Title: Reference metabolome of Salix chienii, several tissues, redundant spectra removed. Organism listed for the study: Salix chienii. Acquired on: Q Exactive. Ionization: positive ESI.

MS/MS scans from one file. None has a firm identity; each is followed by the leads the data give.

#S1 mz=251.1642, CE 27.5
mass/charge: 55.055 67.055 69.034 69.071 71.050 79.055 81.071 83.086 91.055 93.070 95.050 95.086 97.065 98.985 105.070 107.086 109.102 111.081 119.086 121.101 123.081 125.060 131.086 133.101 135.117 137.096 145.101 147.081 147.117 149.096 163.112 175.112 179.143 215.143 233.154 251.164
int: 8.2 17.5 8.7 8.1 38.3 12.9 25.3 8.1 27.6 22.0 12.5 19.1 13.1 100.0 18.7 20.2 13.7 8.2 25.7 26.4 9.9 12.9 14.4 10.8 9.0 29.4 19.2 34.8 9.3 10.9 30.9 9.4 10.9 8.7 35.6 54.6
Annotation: C15H23O3+; most likely C15H22O3 as [M+H]+. No structure assigned.
Annotated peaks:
- 251.164 C15H23O3+ precursor
- 233.154 C15H21O2+
- 215.143 C15H19O+
- 179.143 C12H19O+
- 175.112 C12H15O+
- 163.112 C11H15O+
- 149.096 C10H13O+
- 147.117 C11H15+
- 147.081 C10H11O+
- 145.101 C11H13+
- 137.096 C9H13O+
- 135.117 C10H15+
- 133.101 C10H13+
- 131.086 C10H11+
- 125.060 C7H9O2+
- 123.081 C8H11O+
- 121.101 C9H13+
- 119.086 C9H11+
- 111.081 C7H11O+
- 109.102 C8H13+
- 107.086 C8H11+
- 105.070 C8H9+
- 97.065 C6H9O+
- 95.086 C7H11+
- 95.050 C6H7O+
- 93.070 C7H9+
- 91.055 C7H7+
- 83.086 C6H11+
- 81.071 C6H9+
- 79.055 C6H7+
- 71.050 C4H7O+
- 69.071 C5H9+
- 69.034 C4H5O+
- 67.055 C5H7+
- 55.055 C4H7+

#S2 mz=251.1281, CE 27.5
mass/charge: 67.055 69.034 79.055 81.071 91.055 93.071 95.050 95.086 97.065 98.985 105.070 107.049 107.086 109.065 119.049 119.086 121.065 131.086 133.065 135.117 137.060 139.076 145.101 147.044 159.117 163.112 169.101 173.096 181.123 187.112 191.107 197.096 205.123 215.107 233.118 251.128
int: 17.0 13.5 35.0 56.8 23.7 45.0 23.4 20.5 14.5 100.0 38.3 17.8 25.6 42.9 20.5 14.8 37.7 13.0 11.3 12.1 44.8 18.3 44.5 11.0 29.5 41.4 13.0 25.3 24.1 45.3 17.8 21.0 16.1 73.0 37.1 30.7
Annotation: The ion is C14H19O4+.
Annotated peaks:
- 251.128 C14H19O4+ precursor
- 233.118 C14H17O3+
- 215.107 C14H15O2+
- 205.123 C13H17O2+
- 197.096 C14H13O+
- 191.107 C12H15O2+
- 187.112 C13H15O+
- 181.123 C11H17O2+
- 173.096 C12H13O+
- 169.101 C13H13+
- 163.112 C11H15O+
- 159.117 C12H15+
- 147.044 C9H7O2+
- 145.101 C11H13+
- 139.076 C8H11O2+
- 137.060 C8H9O2+
- 135.117 C10H15+
- 133.065 C9H9O+
- 131.086 C10H11+
- 121.065 C8H9O+
- 119.086 C9H11+
- 119.049 C8H7O+
- 109.065 C7H9O+
- 107.086 C8H11+
- 107.049 C7H7O+
- 105.070 C8H9+
- 97.065 C6H9O+
- 95.086 C7H11+
- 95.050 C6H7O+
- 93.071 C7H9+
- 91.055 C7H7+
- 81.071 C6H9+
- 79.055 C6H7+
- 69.034 C4H5O+
- 67.055 C5H7+

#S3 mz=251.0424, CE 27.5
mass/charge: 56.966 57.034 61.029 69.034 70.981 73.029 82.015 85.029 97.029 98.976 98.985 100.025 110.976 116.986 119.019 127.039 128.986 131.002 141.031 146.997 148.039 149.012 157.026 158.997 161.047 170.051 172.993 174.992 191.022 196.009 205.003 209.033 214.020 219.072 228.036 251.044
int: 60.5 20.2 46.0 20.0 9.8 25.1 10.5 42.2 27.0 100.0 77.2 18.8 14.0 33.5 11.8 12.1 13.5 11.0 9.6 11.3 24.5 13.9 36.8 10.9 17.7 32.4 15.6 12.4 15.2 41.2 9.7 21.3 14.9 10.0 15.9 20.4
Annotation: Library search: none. No formula scored well. Losses from the precursor: C2H2O to 209.033, C2H4O2 to 191.022. By mass alone: 127.039 C6H7O3+, 97.029 C5H5O2+, 85.029 C4H5O2+, 73.029 C3H5O2+, 69.034 C4H5O+.

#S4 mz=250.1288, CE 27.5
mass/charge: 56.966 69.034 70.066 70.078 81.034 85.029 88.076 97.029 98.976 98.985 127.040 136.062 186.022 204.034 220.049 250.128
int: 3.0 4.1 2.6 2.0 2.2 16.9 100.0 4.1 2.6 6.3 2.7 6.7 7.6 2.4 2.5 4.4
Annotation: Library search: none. Tentative formulas, best first: C10H20NO6+, score 0.55. If right, neutral C10H19NO6, [M+H]+. Assuming C10H20NO6+: assigned ions: 97.029 C5H5O2+, 88.076 C4H10NO+, 85.029 C4H5O2+, 69.034 C4H5O+. Losses from the precursor: C6H10O5 to 88.076.

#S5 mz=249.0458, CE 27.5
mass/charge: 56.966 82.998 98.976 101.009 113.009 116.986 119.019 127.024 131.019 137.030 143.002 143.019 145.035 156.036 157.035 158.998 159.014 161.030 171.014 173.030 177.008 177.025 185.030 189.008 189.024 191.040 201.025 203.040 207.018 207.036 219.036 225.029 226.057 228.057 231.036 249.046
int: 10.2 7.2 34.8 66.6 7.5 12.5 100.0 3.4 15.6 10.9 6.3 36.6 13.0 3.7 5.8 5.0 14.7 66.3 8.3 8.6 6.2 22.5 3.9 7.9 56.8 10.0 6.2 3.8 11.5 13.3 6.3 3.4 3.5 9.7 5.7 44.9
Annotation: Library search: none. No formula scored well. Losses from the precursor: C2H2O to 207.036, C2H4O2 to 189.024.

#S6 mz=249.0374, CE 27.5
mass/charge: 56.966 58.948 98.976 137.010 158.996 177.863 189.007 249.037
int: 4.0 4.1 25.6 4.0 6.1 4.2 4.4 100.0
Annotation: Likely inorganic or metal-containing ion.

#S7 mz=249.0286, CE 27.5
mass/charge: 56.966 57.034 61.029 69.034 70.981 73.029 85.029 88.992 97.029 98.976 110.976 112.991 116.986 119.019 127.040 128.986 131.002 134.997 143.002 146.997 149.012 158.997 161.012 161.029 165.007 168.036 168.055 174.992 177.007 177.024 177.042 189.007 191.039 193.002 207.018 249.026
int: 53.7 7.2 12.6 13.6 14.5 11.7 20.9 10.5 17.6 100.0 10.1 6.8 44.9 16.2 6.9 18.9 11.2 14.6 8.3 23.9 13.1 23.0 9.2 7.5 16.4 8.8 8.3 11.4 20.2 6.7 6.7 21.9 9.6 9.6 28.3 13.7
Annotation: Reads as calcium adduct ion (CaC7H13O7+).

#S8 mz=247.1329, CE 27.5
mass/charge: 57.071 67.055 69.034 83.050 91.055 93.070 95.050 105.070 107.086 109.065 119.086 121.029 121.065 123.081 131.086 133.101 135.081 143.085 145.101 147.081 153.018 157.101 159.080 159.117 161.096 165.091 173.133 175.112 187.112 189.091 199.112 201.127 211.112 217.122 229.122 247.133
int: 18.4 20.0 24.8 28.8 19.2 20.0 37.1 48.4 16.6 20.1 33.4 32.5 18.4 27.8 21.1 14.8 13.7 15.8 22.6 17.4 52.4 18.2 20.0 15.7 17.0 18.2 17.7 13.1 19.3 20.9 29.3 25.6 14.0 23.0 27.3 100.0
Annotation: The ion is C15H19O3+.
Annotated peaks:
- 247.133 C15H19O3+ precursor
- 229.122 C15H17O2+
- 217.122 C14H17O2+
- 211.112 C15H15O+
- 201.127 C14H17O+
- 199.112 C14H15O+
- 189.091 C12H13O2+
- 187.112 C13H15O+
- 175.112 C12H15O+
- 173.133 C13H17+
- 165.091 C10H13O2+
- 161.096 C11H13O+
- 159.117 C12H15+
- 159.080 C11H11O+
- 157.101 C12H13+
- 147.081 C10H11O+
- 145.101 C11H13+
- 143.085 C11H11+
- 135.081 C9H11O+
- 133.101 C10H13+
- 131.086 C10H11+
- 123.081 C8H11O+
- 121.065 C8H9O+
- 121.029 C7H5O2+
- 119.086 C9H11+
- 109.065 C7H9O+
- 107.086 C8H11+
- 105.070 C8H9+
- 95.050 C6H7O+
- 93.070 C7H9+
- 91.055 C7H7+
- 83.050 C5H7O+
- 69.034 C4H5O+
- 67.055 C5H7+
- 57.071 C4H9+
